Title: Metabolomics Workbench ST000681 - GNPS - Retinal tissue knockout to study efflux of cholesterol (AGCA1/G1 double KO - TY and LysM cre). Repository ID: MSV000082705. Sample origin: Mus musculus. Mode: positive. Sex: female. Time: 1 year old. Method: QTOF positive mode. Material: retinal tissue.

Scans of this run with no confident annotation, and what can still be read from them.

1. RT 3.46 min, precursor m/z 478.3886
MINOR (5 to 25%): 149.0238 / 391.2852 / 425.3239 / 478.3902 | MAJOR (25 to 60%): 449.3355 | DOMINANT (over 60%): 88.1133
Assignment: Best ion formula, uncertain: C29H52NO4+. (p = 0.50)

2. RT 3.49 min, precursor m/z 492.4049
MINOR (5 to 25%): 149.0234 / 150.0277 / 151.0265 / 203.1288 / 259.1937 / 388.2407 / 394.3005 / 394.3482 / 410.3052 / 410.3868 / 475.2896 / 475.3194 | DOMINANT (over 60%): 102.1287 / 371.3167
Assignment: Best ion formula, uncertain: C30H54NO4+. This scan alone may not settle the call. (p = 0.75)

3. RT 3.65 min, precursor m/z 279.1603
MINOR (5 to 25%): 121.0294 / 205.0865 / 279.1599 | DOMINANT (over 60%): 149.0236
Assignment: Tentatively Dibutyl phthalate, CCCCOC(=O)c1ccccc1C(=O)OCCCC or a related isomer (C16H22O4, [M+H]+). (p = 0.52).
Possible structures for C16H22O4 [M+H]+ (probability): Octyl hydrogen phthalate, CCCCCCCCOC(=O)c1ccccc1C(=O)O (30%) | Dibutyl phthalate, CCCCOC(=O)c1ccccc1C(=O)OCCCC (14%) | Diisobutyl phthalate, CC(C)COC(=O)c1ccccc1C(=O)OCC(C)C (5%) | other (51%)

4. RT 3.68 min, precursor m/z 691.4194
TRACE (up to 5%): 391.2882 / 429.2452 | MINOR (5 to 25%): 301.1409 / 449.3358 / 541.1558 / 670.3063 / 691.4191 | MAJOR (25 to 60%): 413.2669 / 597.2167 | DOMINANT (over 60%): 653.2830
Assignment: Ion C40H60NaO8+, likely [M+Na]+ of C40H60O8; structure open. Some main peaks are unassigned, so the spectrum may be mixed.

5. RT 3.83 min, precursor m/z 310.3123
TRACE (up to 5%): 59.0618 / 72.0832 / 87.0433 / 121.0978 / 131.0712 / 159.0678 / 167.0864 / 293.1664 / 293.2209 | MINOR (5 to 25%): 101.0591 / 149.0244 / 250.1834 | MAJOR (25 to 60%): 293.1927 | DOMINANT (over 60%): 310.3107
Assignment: Low-mass fragments fit 87.0433 C4H7O2+.

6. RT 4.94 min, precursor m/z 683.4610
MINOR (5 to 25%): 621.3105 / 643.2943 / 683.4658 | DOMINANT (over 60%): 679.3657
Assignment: Best ion formula, uncertain: C36H69NaO8P+. Another ion of the same compound would help confirm this. Some main peaks are unassigned, so the spectrum may be mixed.

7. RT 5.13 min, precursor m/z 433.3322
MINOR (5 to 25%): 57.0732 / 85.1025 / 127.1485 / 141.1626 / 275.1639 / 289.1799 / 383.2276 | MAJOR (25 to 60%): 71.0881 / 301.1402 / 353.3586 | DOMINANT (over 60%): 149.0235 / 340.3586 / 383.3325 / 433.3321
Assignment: Best ion formula, uncertain: C27H45O4+.

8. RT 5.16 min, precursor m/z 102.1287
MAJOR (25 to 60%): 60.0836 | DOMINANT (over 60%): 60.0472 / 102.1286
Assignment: Best ion formula, uncertain: C6H16N+. Some main peaks are unassigned, so the spectrum may be mixed.

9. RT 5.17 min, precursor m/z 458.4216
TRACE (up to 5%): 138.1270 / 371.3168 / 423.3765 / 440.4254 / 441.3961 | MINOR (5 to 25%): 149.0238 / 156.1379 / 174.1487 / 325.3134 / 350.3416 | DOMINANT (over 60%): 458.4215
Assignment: Best ion formula, uncertain: C27H56NO4+.

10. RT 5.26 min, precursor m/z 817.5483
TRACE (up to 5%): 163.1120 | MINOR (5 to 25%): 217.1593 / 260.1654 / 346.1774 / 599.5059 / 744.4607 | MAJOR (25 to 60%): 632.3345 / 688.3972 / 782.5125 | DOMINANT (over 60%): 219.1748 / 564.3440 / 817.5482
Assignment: Neutral losses: H2O + NH3 to 782.5125. Ion C48H73N4O7+, likely [M+NH4]+ of C48H69N3O7; structure open. (p = 0.74).
Possible structures for C48H69N3O7 [M+NH4]+ (probability): CC(C)(C)c1cc(Cn2c(=O)n(Cc3cc(C(C)(C)C)c(O)c(C(C)(C)C)c3)c(=O)n(C(O)c3cc(C(C)(C)C)c(O)c(C(C)(C)C)c3)c2=O)cc(C(C)(C)C)c1O (in silico) (12%) | CC(C)(C)c1cc(Cn2c(=O)n(Cc3cc(C(C)(C)C)c(O)c(C(C)(C)C)c3)c(=O)n(Cc3cc(C(C)(C)C)c(O)c(C(C)(C)CO)c3)c2=O)cc(C(C)(C)C)c1O (in silico) (4%) | other (84%)

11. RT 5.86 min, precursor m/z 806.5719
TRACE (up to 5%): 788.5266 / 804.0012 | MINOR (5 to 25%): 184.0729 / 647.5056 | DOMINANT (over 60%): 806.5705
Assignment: A weak lead: PC 38:6, C46H80NO8P, [M+H]+. (p = 0.58)

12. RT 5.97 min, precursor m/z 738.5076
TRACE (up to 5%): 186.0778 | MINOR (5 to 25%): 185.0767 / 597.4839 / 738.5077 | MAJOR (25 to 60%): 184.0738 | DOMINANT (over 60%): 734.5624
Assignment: Best ion formula, uncertain: C41H73NO8P+. Some main peaks are unassigned, so the spectrum may be mixed.

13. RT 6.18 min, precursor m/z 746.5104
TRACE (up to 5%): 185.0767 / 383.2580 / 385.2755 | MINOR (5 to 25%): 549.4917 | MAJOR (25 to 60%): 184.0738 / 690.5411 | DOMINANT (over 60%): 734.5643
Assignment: Best ion formula, uncertain: C43H73NO7P+. This scan alone may not settle the call. Some main peaks are unassigned, so the spectrum may be mixed.

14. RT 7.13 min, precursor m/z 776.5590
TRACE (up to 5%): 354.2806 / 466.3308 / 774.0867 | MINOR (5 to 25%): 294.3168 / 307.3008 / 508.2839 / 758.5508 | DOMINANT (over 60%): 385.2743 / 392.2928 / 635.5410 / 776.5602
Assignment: Neutral losses: H2O to 758.5508, C2H8NO4P to 635.5410. A weak lead: PE O-40:7, C45H78NO7P, [M+H]+. (p = 0.51)

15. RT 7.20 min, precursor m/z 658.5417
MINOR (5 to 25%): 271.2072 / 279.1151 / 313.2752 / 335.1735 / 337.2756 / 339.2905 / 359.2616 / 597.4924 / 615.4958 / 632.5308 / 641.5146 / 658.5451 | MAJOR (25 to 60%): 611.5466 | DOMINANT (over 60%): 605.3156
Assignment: Best ion formula, uncertain: C41H72NO5+. Some main peaks are unassigned, so the spectrum may be mixed.

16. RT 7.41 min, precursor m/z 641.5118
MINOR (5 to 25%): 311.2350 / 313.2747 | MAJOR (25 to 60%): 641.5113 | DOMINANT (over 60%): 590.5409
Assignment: Best ion formula, uncertain: C41H69O5+. This scan alone may not settle the call. Some main peaks are unassigned, so the spectrum may be mixed.

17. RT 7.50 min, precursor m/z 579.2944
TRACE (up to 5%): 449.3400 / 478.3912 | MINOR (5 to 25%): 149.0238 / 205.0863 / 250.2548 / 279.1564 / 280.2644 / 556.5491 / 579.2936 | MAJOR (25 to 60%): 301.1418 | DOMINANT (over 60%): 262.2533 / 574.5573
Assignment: Best ion formula, uncertain: C32H44NaO8+. This scan alone may not settle the call. Some main peaks are unassigned, so the spectrum may be mixed.

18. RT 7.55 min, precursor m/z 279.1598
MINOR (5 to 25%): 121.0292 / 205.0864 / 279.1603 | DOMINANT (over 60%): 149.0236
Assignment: Ion C16H23O4+, likely [M+H]+ of C16H22O4; structure open. (p = 0.90).
Possible structures for C16H22O4 [M+H]+ (probability): Octyl hydrogen phthalate, CCCCCCCCOC(=O)c1ccccc1C(=O)O (30%) | Dibutyl phthalate, CCCCOC(=O)c1ccccc1C(=O)OCCCC (12%) | Diisobutyl phthalate, CC(C)COC(=O)c1ccccc1C(=O)OCC(C)C (6%) | Butyl isobutyl phthalate, CCCCOC(=O)c1ccccc1C(=O)OCC(C)C (4%) | other (48%)

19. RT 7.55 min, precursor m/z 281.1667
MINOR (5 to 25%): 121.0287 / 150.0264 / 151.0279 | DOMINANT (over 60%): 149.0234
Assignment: Ion C16H23O4+, likely [M+H]+ of C16H22O4; structure open. Class: Benzene and substituted derivatives. What was isolated is the M+2 isotope of that ion. (p = 0.77)

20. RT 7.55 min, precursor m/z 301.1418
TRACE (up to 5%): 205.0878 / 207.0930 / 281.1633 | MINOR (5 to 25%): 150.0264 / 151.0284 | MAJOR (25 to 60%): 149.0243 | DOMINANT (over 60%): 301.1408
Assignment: Ion C16H22NaO4+, likely [M+Na]+ of C16H22O4; structure open. (p = 0.99).
Possible structures for C16H22O4 [M+Na]+ (probability): Dibutyl phthalate, CCCCOC(=O)c1ccccc1C(=O)OCCCC (30%) | Diisobutyl phthalate, CC(C)COC(=O)c1ccccc1C(=O)OCC(C)C (11%) | Dibutyl terephthalate, CCCCOC(=O)c1ccc(C(=O)OCCCC)cc1 (8%) | other (51%)

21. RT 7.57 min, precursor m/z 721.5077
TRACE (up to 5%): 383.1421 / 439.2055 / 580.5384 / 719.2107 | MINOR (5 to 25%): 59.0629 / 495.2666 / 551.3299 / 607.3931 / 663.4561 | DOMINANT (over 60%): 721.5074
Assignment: Best ion formula, uncertain: C44H70N2O4P+. Another ion of the same compound would help confirm this. (p = 0.88)

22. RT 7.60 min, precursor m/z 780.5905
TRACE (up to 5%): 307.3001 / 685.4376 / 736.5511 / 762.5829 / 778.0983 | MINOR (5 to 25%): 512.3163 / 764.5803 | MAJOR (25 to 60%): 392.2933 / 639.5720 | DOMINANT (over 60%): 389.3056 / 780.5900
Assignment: Neutral losses: C2H8NO4P to 639.5720. A weak lead: PE O-40:5, C45H82NO7P, [M+H]+. (p = 0.52)

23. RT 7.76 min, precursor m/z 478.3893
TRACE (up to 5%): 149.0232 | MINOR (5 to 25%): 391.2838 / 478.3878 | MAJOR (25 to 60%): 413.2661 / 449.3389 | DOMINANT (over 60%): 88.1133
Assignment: Best ion formula, uncertain: C29H52NO4+. This scan alone may not settle the call. (p = 0.81)

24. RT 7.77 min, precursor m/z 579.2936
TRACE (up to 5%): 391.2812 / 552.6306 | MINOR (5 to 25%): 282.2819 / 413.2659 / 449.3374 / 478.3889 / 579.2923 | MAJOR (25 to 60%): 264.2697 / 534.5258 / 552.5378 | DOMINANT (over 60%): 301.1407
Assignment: Best ion formula, uncertain: C32H44NaO8+.

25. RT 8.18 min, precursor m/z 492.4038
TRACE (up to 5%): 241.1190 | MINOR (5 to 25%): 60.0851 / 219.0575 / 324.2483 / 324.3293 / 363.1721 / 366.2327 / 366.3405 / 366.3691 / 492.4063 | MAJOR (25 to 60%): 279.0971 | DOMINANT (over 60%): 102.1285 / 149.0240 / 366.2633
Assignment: Best ion formula, uncertain: C30H54NO4+. (p = 0.53)

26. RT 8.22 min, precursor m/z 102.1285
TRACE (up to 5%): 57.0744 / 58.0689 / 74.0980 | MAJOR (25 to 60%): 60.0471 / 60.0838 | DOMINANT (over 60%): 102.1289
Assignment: Best ion formula, uncertain: C6H16N+.

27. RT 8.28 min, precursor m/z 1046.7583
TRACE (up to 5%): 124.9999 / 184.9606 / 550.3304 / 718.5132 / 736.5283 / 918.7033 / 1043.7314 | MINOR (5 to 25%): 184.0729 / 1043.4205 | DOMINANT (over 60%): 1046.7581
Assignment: Ion C64H105NO8P+, likely [M+H]+ of C64H104NO8P; structure open. (p = 0.79)

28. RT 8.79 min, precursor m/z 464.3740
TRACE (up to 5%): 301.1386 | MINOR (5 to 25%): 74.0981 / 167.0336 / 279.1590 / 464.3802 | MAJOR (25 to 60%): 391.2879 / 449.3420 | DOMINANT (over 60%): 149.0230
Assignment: Likely Didecyl phthalate, CCCCCCCCCCOC(=O)c1ccccc1C(=O)OCCCCCCCCCC or a close isomer (C28H46O4, [M+NH4]+). (p = 0.74)

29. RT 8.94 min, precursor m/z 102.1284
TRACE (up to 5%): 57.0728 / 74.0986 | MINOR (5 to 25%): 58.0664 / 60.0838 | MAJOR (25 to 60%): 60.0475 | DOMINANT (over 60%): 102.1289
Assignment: Best ion formula, uncertain: C6H16N+.

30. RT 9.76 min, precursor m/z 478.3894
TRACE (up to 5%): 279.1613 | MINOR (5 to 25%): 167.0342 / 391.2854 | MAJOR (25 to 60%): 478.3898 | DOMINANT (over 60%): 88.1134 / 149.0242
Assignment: Best ion formula, uncertain: C29H52NO4+. (p = 0.83)

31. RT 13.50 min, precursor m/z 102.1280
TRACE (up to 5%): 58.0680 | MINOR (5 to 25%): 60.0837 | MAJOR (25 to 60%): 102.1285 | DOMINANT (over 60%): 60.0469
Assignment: Best ion formula, uncertain: C6H16N+. Some main peaks are unassigned, so the spectrum may be mixed.
